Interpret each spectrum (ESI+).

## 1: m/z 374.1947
105.0693 | 40 <C8H9+>; 107.0484 | 14 <C7H7O+>; 107.0840 | 25 <C8H11+>; 119.0844 | 8 <C9H11+>; 121.0635 | 31 <C8H9O+>; 121.0998 | 10 <C9H13+>; 123.0794 | 12 <C8H11O+>; 130.0486 | 9 <C5H8NO3+>; 133.0631 | 11 <C9H9O+>; 135.0792 | 13 <C9H11O+>; 135.1160 | 10 <C10H15+>; 143.0839 | 9 <C11H11+>; 145.0997 | 36 <C11H13+>; 147.0792 | 10 <C10H11O+>; 155.0850 | 8 <C12H11+>; 159.0792 | 8 <C11H11O+>; 160.0805 | 7; 163.1106 | 100 <C11H15O+>; 199.1119 | 9 <C14H15O+>; 241.1573 | 13 <C17H21O+>; 267.1371 | 8 <C18H19O2+>; 269.1523 | 18 <C18H21O2+>
Interpretation: Best ion formula, uncertain: C21H28NO5+. Confidence 0.84. Elutes at 10.9 min.

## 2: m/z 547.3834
109.1010 | 4 <C8H13+>; 110.0701 | 29 <C5H8N3+>; 111.0791 | 6 <C7H11O+>; 127.1099 | 5; 163.1461 | 2; 166.0595 | 23 <C7H8N3O2+>; 178.1323 | 13 <C10H16N3+>; 223.1551 | 11 <C11H19N4O+>; 234.1227 | 9 <C12H16N3O2+>; 251.1492 | 100 <C12H19N4O2+>; 379.2929 | 2; 406.3022 | 12 <C23H40N3O3+>; 462.2979 | 4; 474.3595 | 3; 529.3689 | 8 <C30H49N4O4+ (loss of H2O)>; 530.3547 | 2; 547.3827 | 50 <C30H51N4O5+ precursor>
Interpretation: Best ion formula, uncertain: C30H51N4O5+. Confidence 0.88. Elutes at 12.1 min.

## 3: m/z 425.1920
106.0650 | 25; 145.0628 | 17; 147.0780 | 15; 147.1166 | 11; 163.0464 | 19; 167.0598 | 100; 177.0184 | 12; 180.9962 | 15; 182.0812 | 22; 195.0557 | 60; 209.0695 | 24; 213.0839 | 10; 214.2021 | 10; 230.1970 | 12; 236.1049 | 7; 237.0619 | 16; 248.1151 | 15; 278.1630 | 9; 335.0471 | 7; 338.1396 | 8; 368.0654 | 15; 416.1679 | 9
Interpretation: Ion formula C23H30NaO6+; adduct and structure open. Another ion of the same compound would help confirm this. Much of the strong signal is not assigned to this ion. Elutes at 12.4 min.

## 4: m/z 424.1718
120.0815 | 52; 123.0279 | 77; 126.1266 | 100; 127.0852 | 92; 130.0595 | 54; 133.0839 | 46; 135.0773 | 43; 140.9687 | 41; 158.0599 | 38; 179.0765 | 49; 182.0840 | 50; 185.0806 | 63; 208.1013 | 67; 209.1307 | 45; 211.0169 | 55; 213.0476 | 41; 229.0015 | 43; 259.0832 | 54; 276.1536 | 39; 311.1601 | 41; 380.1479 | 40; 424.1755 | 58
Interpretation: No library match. No formula scored well. Fragments with one fitting formula: 126.1266 C8H16N+. Elutes at 11.0 min.

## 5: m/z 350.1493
103.0530 | 7 <C8H7+>; 113.0335 | 12 <C4H5N2O2+>; 114.0419 | 42; 117.0574 | 5; 118.0641 | 7 <C8H8N+>; 120.0799 | 92 <C8H10N+>; 128.0488 | 19 <C9H6N+>; 130.0643 | 100 <C9H8N+>; 132.0432 | 33 <C8H6NO+>; 132.0791 | 9 <C9H10N+>; 134.0595 | 8 <C8H8NO+>; 144.0791 | 11 <C10H10N+>; 145.0871 | 5; 146.0590 | 38 <C9H8NO+>; 156.0794 | 7 <C11H10N+>; 157.0748 | 71 <C10H9N2+>; 158.0589 | 59 <C10H8NO+>; 175.0854 | 11 <C10H11N2O+>; 185.0706 | 7 <C11H9N2O+>; 189.1012 | 6 <C11H13N2O+>; 241.0843 | 7 <C15H13O3+>; 259.1180 | 6
Interpretation: Tentatively O=C1NC(Cc2ccccc2)C(=O)N2C1CC1(O)c3ccccc3NC21 or a related isomer (C20H19N3O3, [M+H]+). Likely class: Indoles and derivatives. Confidence 0.51. Elutes at 9.8 min.
Ranked candidates for C20H19N3O3 [M+H]+: O=C1NC(Cc2ccccc2)C(=O)N2C1CC1(O)c3ccccc3NC21, p=0.42; something else, p=0.58

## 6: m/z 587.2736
130.0643 | 22 <C9H8N+>; 135.1037 | 4; 139.0752 | 3; 146.0595 | 14 <C9H8NO+>; 157.1027 | 2; 159.0911 | 4 <C10H11N2+>; 174.1260 | 3; 188.0696 | 17 <C11H10NO2+>; 233.1313 | 3; 319.1678 | 3 <C22H23O2+>; 340.1891 | 3; 397.1980 | 3; 400.2097 | 65 <C23H30NO5+>; 401.2144 | 3; 414.2254 | 49 <C24H32NO5+>; 415.2278 | 2; 426.2240 | 2; 440.2058 | 2; 458.2138 | 81 <C25H32NO7+>; 459.2182 | 5; 541.2682 | 5 <C33H37N2O5+ (loss of CH2O2)>; 587.2730 | 100 <C34H39N2O7+ precursor>
Interpretation: Best ion formula, uncertain: C34H39N2O7+. Confidence 0.51. Elutes at 10.6 min.

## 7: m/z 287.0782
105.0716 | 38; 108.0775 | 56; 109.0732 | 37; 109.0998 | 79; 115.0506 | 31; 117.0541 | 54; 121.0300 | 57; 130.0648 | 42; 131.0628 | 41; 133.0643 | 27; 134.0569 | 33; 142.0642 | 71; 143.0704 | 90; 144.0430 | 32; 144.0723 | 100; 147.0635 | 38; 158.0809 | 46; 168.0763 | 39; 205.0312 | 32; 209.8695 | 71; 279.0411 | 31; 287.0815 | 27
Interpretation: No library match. No formula scored well. Fragments with one fitting formula: 158.0809 C7H12NO3+, 142.0642 C10H8N+, 130.0648 C9H8N+, 117.0541 C5H9O3+. Elutes at 10.8 min.

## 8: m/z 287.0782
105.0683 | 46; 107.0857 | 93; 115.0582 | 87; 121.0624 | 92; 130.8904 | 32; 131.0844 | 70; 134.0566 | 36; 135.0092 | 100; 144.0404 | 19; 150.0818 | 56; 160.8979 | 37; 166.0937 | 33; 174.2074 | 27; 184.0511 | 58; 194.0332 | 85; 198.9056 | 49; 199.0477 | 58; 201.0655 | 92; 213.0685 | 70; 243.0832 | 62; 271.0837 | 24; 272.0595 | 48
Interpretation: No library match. No formula scored well. Fragments with one fitting formula: 131.0844 C10H11+, 107.0857 C8H11+. Elutes at 11.5 min.

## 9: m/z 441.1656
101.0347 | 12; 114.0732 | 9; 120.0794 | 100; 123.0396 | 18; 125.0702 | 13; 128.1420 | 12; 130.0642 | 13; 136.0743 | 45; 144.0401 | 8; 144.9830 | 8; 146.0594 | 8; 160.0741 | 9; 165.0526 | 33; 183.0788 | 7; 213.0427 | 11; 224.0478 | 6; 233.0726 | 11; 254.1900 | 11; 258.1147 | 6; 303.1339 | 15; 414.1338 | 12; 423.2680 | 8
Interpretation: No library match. Formula candidates: C23H25N2O7+, score 0.38. Fragments with one fitting formula: 130.0642 C9H8N+, 128.1420 C8H18N+. Elutes at 12.7 min.

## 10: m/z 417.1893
107.0828 | 53; 109.0635 | 100 <C7H9O+>; 119.0860 | 43 <C9H11+>; 121.0633 | 71 <C8H9O+>; 129.0700 | 37 <C10H9+>; 130.0639 | 28; 135.0799 | 41 <C9H11O+>; 137.0586 | 56 <C8H9O2+>; 139.0736 | 45 <C8H11O2+>; 147.0800 | 38 <C10H11O+>; 159.0789 | 69 <C11H11O+>; 161.0930 | 45; 167.0570 | 53; 177.0882 | 30; 185.0930 | 36; 189.0883 | 47; 211.1094 | 39 <C15H15O+>; 223.1095 | 38 <C16H15O+>; 227.1039 | 29 <C15H15O2+>; 237.1269 | 80 <C17H17O+>; 239.1022 | 32; 265.1205 | 28 <C18H17O2+>
Interpretation: Ion C23H29O7+, likely [M+H]+ of C23H28O7; structure open. Confidence 0.72. Elutes at 11.1 min.
Ranked candidates for C23H28O7 [M+H]+: CC(=O)OCC(=O)C1(O)CCC2C3CCC4=CC(=O)C5OC5C4(C)C3C(=O)CC21C, p=0.06; CC(=O)OCC(=O)C1(O)CCC2C3CCC45OC4C(=O)C=CC5(C)C3C(=O)CC21C, p=0.05; CC(=O)OC1=CC(=O)C=C2CCC3C(C(=O)CC4(C)C3CCC4(O)C(=O)CO)C21C, p=0.04; CC(=O)OCC(=O)C1(O)CCC2C3CCC4=CC(=O)C(O)=CC4(C)C3C(=O)CC21C, p=0.04; something else, p=0.81

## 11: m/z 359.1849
105.0695 | 96 <C8H9+>; 107.0496 | 23 <C7H7O+>; 107.0849 | 54 <C8H11+>; 117.0680 | 26; 119.0847 | 60 <C9H11+>; 121.0637 | 100 <C8H9O+>; 131.0841 | 51 <C10H11+>; 133.0999 | 45 <C10H13+>; 135.0794 | 35 <C9H11O+>; 139.0752 | 28 <C8H11O2+>; 143.0852 | 59 <C11H11+>; 145.1008 | 30 <C11H13+>; 147.0791 | 35 <C10H11O+>; 159.0794 | 53 <C11H11O+>; 161.0952 | 62 <C11H13O+>; 171.0786 | 28 <C12H11O+>; 173.0952 | 60 <C12H13O+>; 185.0941 | 35 <C13H13O+>; 195.1172 | 30 <C15H15+>; 223.1105 | 23 <C16H15O+>; 225.1251 | 23 <C16H17O+>; 237.1254 | 35 <C17H17O+>
Interpretation: Ion C21H27O5+, likely [M+H]+ of C21H26O5; structure open. Likely class: Steroids and steroid derivatives. Confidence 0.76. Elutes at 10.0 min.

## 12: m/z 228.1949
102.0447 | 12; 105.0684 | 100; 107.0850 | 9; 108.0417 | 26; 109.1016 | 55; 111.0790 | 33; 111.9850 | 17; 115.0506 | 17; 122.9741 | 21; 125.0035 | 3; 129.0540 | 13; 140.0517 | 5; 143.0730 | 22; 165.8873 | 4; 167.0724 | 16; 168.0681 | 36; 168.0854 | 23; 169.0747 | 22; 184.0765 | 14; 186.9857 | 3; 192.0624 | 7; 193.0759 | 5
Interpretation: Best ion formula, uncertain: C13H26NO2+. Much of the strong signal is not assigned to this ion. Elutes at 12.2 min.

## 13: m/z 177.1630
103.0523 | 34; 105.0690 | 100 <C8H9+ (loss of C5H12)>; 106.0760 | 6; 107.0858 | 31 <C8H11+ (loss of C5H10)>; 117.0593 | 4; 119.0855 | 25 <C9H11+ (loss of C4H10)>; 133.0833 | 7; 146.0703 | 7; 152.8938 | 2
Interpretation: Best ion formula, uncertain: C13H21+. A better scan would help confirm this. Confidence 0.56. Elutes at 12.2 min.

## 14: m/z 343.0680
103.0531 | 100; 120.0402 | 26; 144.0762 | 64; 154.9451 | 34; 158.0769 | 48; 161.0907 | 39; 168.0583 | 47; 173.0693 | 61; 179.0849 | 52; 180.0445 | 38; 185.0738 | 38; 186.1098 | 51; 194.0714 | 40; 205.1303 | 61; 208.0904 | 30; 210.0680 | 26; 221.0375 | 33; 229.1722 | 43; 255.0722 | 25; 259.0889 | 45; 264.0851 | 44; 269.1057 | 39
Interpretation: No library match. No formula scored well. Fragments with one fitting formula: 161.0907 C6H13N2O3+, 103.0531 C8H7+. Elutes at 11.4 min.

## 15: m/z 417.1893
109.0644 | 29 <C7H9O+>; 119.0480 | 25 <C8H7O+>; 120.0540 | 39; 121.0643 | 100 <C8H9O+>; 131.0849 | 77 <C10H11+>; 135.0814 | 29; 136.0726 | 20; 139.0740 | 39 <C8H11O2+>; 149.0958 | 31 <C10H13O+>; 159.0792 | 38 <C11H11O+>; 161.0926 | 29; 163.0731 | 17; 171.0792 | 31 <C12H11O+>; 177.0910 | 86 <C11H13O2+>; 189.0882 | 22; 196.0869 | 28 <C14H12O+•>; 197.0949 | 34 <C14H13O+>; 199.1467 | 20 <C15H19+>; 209.1276 | 40; 213.0865 | 22; 224.1046 | 39 <C12H16O4+•>; 237.1242 | 29
Interpretation: Ion C23H29O7+, likely [M+H]+ of C23H28O7; structure open. Confidence 0.84. Elutes at 11.8 min.
Ranked candidates for C23H28O7 [M+H]+: COC1=C(C)C2CC(=O)OC3CC4C(C)C=C(OC(C)=O)C(=O)C4(C)C(C1=O)C32C, p=0.19; CC(=O)OC1=CC(=O)C=C2CCC3C(C(=O)CC4(C)C3CCC4(O)C(=O)CO)C21C, p=0.06; something else, p=0.75

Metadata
Species named by the depositors: Environmental
Instrument: Agilent 6545 LC/Q-TOF
Sample: medium: GAM medium; treatment: CortisoneAcetate
Project: Drug metabolism by the human gut microbiome
MassIVE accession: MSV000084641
